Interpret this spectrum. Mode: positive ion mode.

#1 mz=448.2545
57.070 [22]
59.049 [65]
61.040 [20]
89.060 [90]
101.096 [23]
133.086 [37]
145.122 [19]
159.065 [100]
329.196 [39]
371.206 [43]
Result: Ion formula probably C21H38NO9+. This spectrum alone may not be enough to confirm it. Retention 372 s.
Annotated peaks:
57.070: C4H9+
59.049: C3H7O+
89.060: C4H9O2+
101.096: C6H13O+
133.086: C6H13O3+
145.122: C8H17O2+
159.065: C7H11O4+
329.196: C17H29O6+ loss of C4H9NO3
371.206: C19H31O7+ loss of C2H7NO2

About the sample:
Organism: Baboon
Mass spectrometer: Q Exactive
Study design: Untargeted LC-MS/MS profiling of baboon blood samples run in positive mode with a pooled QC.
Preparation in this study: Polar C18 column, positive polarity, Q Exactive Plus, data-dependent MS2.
Material: blood
Method: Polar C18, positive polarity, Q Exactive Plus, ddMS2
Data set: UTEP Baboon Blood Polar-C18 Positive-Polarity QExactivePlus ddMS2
